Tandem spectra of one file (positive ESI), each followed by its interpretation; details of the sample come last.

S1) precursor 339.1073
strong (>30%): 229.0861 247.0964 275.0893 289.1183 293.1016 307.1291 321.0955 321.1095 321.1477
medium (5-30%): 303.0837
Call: Ion C16H19O8+, likely [M+H]+ of C16H18O8; structure open. RT = 8.3 min

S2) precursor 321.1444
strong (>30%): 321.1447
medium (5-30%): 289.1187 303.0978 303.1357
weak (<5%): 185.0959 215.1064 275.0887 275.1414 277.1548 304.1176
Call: Composition C16H21N2O5+; not identified further. RT = 8.4 min.
Annotated peaks: m/z 185.0959 C13H13O+; m/z 215.1064 C14H15O2+; m/z 277.1548 C15H21N2O3+; m/z 289.1187 C15H17N2O4+; m/z 304.1176 C16H18NO5+; m/z 321.1447 precursor

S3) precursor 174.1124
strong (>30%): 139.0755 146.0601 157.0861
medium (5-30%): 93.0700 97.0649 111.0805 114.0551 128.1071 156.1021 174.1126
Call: Composition C8H16NO3+; not identified further. RT = 8.3 min.
Annotated peaks: m/z 93.0700 C7H9+; m/z 97.0649 C6H9O+; m/z 111.0805 C7H11O+; m/z 139.0755 C8H11O2+; m/z 156.1021 C8H14NO2+; m/z 157.0861 C8H13O3+; m/z 174.1126 precursor

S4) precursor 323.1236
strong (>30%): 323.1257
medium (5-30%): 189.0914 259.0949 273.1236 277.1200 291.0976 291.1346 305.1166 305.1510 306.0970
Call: Ion C15H19N2O6+, likely [M+H]+ of C15H18N2O6; structure open. This scan alone may not settle the call. RT = 8.4 min.
Annotated peaks: m/z 189.0914 C12H13O2+; m/z 291.0976 C14H15N2O5+; m/z 306.0970 C15H16NO6+; m/z 323.1257 precursor

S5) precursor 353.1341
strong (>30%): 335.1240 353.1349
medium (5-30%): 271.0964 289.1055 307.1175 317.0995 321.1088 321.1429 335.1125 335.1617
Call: Best ion formula, uncertain: C16H21N2O7+. This scan alone may not settle the call. RT = 8.4 min.
Annotated peaks: m/z 321.1088 C15H17N2O6+; m/z 335.1240 C16H19N2O6+; m/z 353.1349 precursor

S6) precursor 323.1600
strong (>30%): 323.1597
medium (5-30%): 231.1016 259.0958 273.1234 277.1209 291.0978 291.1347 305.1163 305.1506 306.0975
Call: Best ion formula, uncertain: C16H23N2O5+. The call may need more than this one scan. RT = 8.3 min.
Annotated peaks: m/z 231.1016 C14H15O3+; m/z 259.0958 C15H15O4+; m/z 273.1234 C15H17N2O3+; m/z 291.1347 C15H19N2O4+; m/z 305.1506 C16H21N2O4+; m/z 323.1597 precursor

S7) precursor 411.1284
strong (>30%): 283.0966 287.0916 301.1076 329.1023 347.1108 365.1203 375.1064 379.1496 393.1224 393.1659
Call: Ion C19H23O10+, likely [M+H]+ of C19H22O10; structure open. RT = 8.3 min.
Annotated peaks: m/z 283.0966 C17H15O4+; m/z 287.0916 C16H15O5+; m/z 301.1076 C17H17O5+; m/z 329.1023 C18H17O6+

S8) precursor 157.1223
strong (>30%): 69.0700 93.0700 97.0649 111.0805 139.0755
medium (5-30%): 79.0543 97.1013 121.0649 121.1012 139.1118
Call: Ion C9H17O2+, likely [M+H]+ of C9H16O2; structure open. RT = 8.3 min.
Annotated peaks: m/z 69.0700 C5H9+; m/z 79.0543 C6H7+; m/z 93.0700 C7H9+; m/z 97.0649 C6H9O+; m/z 97.1013 C7H13+; m/z 111.0805 C7H11O+; m/z 121.1012 C9H13+; m/z 139.1118 C9H15O+

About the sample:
Listed for the study as a whole: Synechococcus, environmental samples
MS platform: Q Exactive HF
Preparation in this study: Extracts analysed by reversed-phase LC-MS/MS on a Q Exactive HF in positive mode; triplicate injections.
Method: positive mode LC-MS/MS, Q Exactive HF
Data set: DOM Interlab-LCMS 2021 - Lab24
